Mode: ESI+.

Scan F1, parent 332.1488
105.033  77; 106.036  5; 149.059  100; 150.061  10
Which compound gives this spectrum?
[M+NH4]+ of C18H18O5; probably Diethylene glycol dibenzoate, O=C(OCCOCCOC(=O)c1ccccc1)c1ccccc1 or a near isomer. Class: Benzene and substituted derivatives. Elutes at 0.1 min.
Peaks:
- 149.059 = C9H9O2+
- 105.033 = C7H5O+
Chance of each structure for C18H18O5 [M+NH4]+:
- 0.48 Diethylene glycol dibenzoate, O=C(OCCOCCOC(=O)c1ccccc1)c1ccccc1
- 0.52 none of these

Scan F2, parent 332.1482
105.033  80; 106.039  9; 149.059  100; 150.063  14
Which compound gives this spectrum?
[M+NH4]+ of C18H18O5; probably Diethylene glycol dibenzoate, O=C(OCCOCCOC(=O)c1ccccc1)c1ccccc1 or a near isomer. Class: Benzene and substituted derivatives. Elutes at 0.1 min.
Peaks:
- 149.059 = C9H9O2+
- 105.033 = C7H5O+
Chance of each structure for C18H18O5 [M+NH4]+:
- 0.48 Diethylene glycol dibenzoate, O=C(OCCOCCOC(=O)c1ccccc1)c1ccccc1
- 0.52 none of these

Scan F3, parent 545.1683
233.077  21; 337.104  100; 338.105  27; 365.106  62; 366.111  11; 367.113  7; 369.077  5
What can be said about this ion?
Neutral losses: C6H12O6 to 365.106. Candidate ion formulas, none certain: C25H29N4O8S+ (100% of fragment height). Elutes at 0.3 min.

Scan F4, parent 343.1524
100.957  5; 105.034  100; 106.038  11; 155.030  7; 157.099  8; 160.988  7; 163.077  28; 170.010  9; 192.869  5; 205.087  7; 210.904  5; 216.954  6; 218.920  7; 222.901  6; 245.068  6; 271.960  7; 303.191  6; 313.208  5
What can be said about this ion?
[M+H]+ of C20H22O5; best candidate, uncertain: Di(propylene glycol) dibenzoate, CC(COCC(C)OC(=O)c1ccccc1)OC(=O)c1ccccc1. Class: Benzene and substituted derivatives. Elutes at 1.1 min.
Peaks:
- 105.034 = C7H5O+
Chance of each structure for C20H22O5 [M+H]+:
- 0.56 Di(propylene glycol) dibenzoate, CC(COCC(C)OC(=O)c1ccccc1)OC(=O)c1ccccc1
- 0.10 3-(2-benzoyloxypropoxy)propyl benzoate, CC(COCCCOC(=O)c1ccccc1)OC(=O)c1ccccc1
- 0.07 2-(2-benzoyloxypropoxy)propyl benzoate, CC(COC(=O)c1ccccc1)OCC(C)OC(=O)c1ccccc1
- 0.27 none of these

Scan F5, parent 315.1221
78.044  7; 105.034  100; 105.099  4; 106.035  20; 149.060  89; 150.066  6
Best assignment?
[M+H]+ of C18H18O5; best candidate, uncertain: Diethylene glycol dibenzoate, O=C(OCCOCCOC(=O)c1ccccc1)c1ccccc1. A better scan would help confirm this. Elutes at 2.2 min.
Peaks:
- 149.060 = C9H9O2+
- 105.034 = C7H5O+
Chance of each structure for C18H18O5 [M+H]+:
- 0.53 Diethylene glycol dibenzoate, O=C(OCCOCCOC(=O)c1ccccc1)c1ccccc1
- 0.47 none of these

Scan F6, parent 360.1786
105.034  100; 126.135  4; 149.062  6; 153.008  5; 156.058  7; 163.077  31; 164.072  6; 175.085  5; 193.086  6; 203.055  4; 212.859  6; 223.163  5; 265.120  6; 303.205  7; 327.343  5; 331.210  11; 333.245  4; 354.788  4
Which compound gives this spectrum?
Best ion formula, uncertain: C20H26NO5+. Elutes at 2.4 min.
Peaks:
- 193.086 = C11H13O3+
- 105.034 = C7H5O+

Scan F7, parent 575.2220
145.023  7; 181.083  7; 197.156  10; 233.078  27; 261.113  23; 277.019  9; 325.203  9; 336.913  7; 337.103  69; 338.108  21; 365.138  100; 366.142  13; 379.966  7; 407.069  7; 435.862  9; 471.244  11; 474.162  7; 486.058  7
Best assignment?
Likely formula C31H36O9 ([M+Na]+, ion C31H36NaO9+). A better scan would help confirm this. Elutes at 2.7 min.
Peaks:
- 365.138 = C22H21O5+
- 337.103 = C18H18NaO5+
- 261.113 = C15H17O4+
- 233.078 = C11H14NaO4+
- 181.083 = C8H14NaO3+

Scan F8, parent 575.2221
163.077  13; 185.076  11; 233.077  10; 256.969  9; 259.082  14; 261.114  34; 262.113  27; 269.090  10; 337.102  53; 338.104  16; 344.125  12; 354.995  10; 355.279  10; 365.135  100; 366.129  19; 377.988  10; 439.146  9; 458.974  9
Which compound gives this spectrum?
Likely formula C31H36O9 ([M+Na]+, ion C31H36NaO9+). A better scan would help confirm this. Elutes at 2.9 min.
Peaks:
- 344.125 = C19H20O6+•
- 337.102 = C18H18NaO5+
- 233.077 = C11H14NaO4+

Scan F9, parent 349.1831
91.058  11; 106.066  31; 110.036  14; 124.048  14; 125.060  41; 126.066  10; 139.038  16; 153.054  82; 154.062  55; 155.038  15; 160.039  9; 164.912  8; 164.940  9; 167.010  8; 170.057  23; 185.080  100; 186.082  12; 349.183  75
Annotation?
Small ions: 153.054 C8H9O3+, 125.060 C7H9O2+. Elutes at 3.0 min.

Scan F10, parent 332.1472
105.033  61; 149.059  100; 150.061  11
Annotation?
[M+NH4]+ of C18H18O5; probably Diethylene glycol dibenzoate, O=C(OCCOCCOC(=O)c1ccccc1)c1ccccc1 or a near isomer. Class: Benzene and substituted derivatives. Elutes at 3.3 min.
Peaks:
- 149.059 = C9H9O2+
- 105.033 = C7H5O+
Chance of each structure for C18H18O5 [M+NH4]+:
- 0.47 Diethylene glycol dibenzoate, O=C(OCCOCCOC(=O)c1ccccc1)c1ccccc1
- 0.53 none of these

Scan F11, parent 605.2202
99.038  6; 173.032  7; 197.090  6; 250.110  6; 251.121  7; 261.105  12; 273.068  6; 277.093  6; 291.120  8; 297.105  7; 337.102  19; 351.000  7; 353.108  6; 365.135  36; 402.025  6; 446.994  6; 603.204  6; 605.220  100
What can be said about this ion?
Composition C28H38NaO13+; not identified further. A better scan would help confirm this. Elutes at 3.4 min.

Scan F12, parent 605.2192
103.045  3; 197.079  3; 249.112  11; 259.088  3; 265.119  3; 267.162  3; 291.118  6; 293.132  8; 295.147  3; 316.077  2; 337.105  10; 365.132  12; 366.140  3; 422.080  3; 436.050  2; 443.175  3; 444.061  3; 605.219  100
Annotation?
Best ion formula, uncertain: C28H38NaO13+. A better scan would help confirm this. Elutes at 3.5 min.

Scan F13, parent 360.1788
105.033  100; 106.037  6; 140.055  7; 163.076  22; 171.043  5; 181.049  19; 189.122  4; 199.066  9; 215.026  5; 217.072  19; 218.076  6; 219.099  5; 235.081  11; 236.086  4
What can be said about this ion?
Likely formula C20H25NO5 ([M+H]+, ion C20H26NO5+). Elutes at 3.5 min.
Peaks:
- 217.072 = C12H11NO3+•
- 181.049 = C9H9O4+
- 171.043 = C11H7O2+
- 140.055 = C3H10NO5+
- 105.033 = C7H5O+
Chance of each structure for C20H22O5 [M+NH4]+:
- 0.10 Di(propylene glycol) dibenzoate, CC(COCC(C)OC(=O)c1ccccc1)OC(=O)c1ccccc1
- 0.09 2-(2-benzoyloxypropoxy)propyl benzoate, CC(COC(=O)c1ccccc1)OCC(C)OC(=O)c1ccccc1
- 0.81 none of these

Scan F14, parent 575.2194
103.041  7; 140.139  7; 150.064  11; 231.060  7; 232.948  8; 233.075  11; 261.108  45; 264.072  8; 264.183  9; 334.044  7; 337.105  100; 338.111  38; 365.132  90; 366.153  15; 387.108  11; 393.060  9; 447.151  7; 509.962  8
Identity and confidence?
Candidate ion formulas, none certain: C26H36N2NaO11+ (82% of fragment height). Elutes at 3.6 min.

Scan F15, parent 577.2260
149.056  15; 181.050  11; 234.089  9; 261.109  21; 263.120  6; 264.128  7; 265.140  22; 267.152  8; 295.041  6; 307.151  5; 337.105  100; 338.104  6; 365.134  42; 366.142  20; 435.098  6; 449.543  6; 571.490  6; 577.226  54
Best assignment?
Best ion formula, uncertain: C27H38NaO12+. This ion alone may not settle the call. Elutes at 3.7 min.
Peaks:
- 577.226 = C27H38NaO12+ precursor
- 366.142 = C20H23NaO5+•
- 365.134 = C20H22NaO5+
- 337.105 = C18H18NaO5+
- 307.151 = C15H24NaO5+
- 295.041 = C11H12NaO8+
- 265.140 = C13H22NaO4+
- 261.109 = C13H18NaO4+
- 149.056 = C7H10NaO2+

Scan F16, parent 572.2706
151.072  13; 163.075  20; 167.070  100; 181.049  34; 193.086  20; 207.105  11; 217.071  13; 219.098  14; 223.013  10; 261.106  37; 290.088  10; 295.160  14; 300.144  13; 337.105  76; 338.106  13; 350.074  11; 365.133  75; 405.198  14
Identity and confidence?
Composition C27H42NO12+; not identified further. A better scan would help confirm this. Elutes at 3.7 min.

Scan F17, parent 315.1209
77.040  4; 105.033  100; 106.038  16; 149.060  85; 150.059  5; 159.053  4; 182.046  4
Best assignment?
[M+H]+ of C18H18O5; best candidate, uncertain: Diethylene glycol dibenzoate, O=C(OCCOCCOC(=O)c1ccccc1)c1ccccc1. Class: Benzene and substituted derivatives. A better scan would help confirm this. Elutes at 3.8 min.
Peaks:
- 149.060 = C9H9O2+
- 105.033 = C7H5O+
Chance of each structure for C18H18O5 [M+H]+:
- 0.68 Diethylene glycol dibenzoate, O=C(OCCOCCOC(=O)c1ccccc1)c1ccccc1
- 0.32 none of these

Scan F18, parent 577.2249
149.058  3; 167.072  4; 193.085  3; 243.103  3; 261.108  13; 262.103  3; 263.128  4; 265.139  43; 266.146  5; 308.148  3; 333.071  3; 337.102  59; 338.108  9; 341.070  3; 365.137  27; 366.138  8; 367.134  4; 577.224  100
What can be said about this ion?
Composition C27H38NaO12+; not identified further. This ion alone may not settle the call. Elutes at 3.8 min.

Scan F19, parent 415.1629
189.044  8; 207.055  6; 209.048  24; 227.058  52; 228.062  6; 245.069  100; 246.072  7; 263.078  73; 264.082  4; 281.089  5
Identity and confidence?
Candidate ion formulas, none certain: C17H27N4O6S+ (100% of fragment height). Elutes at 4.0 min.

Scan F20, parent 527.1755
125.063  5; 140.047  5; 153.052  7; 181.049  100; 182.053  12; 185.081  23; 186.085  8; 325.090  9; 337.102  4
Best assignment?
Best ion formula, uncertain: C24H31O13+. This ion alone may not settle the call. Elutes at 4.0 min.
Peaks:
- 325.090 = C15H17O8+
- 185.081 = C9H13O4+
- 181.049 = C9H9O4+

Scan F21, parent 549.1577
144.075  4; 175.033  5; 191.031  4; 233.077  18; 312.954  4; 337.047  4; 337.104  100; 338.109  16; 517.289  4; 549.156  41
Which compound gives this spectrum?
[M+Na]+ of C24H30O13; a weak lead is COc1cc(C(=O)OCC2OC(Oc3cc(OC)c(OC)c(OC)c3)C(O)C(O)C2O)cc(OC)c1O or something close to it. This ion alone may not settle the call. Elutes at 4.0 min.
Peaks:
- 549.156 = C24H30NaO13+ precursor
- 337.104 = C18H18NaO5+
- 233.077 = C11H14NaO4+
- 191.031 = C8H8NaO4+

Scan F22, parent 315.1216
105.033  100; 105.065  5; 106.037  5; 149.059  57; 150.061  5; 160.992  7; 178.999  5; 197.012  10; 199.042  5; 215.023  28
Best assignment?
[M+H]+ of C18H18O5; probably Diethylene glycol dibenzoate, O=C(OCCOCCOC(=O)c1ccccc1)c1ccccc1 or a near isomer. Class: Benzene and substituted derivatives. Elutes at 4.0 min.
Peaks:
- 149.059 = C9H9O2+
- 105.033 = C7H5O+
Chance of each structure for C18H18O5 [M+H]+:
- 0.49 Diethylene glycol dibenzoate, O=C(OCCOCCOC(=O)c1ccccc1)c1ccccc1
- 0.51 none of these

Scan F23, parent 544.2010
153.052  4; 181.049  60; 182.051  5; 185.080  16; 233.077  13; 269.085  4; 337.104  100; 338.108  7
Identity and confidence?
Composition C24H34NO13+; not identified further. Elutes at 4.1 min.

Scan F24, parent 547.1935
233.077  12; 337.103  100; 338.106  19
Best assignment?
Candidate ion formulas, none certain: C23H35N2O11S+ (95% of fragment height). Elutes at 4.1 min.

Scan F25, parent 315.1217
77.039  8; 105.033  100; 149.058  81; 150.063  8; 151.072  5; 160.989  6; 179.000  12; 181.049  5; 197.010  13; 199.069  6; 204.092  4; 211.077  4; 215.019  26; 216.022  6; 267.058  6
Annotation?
[M+H]+ of C18H18O5; probably Diethylene glycol dibenzoate, O=C(OCCOCCOC(=O)c1ccccc1)c1ccccc1 or a near isomer. Some main peaks are unassigned, so the spectrum may be mixed. Elutes at 4.1 min.

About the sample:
Organism: Homo sapiens
Instrument: maXis
Study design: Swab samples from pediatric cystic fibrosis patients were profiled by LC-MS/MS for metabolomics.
Clinical group: pediatric cystic fibrosis
Method: maXis LC-MS/MS
Data set: Pediatric CF samples
Repository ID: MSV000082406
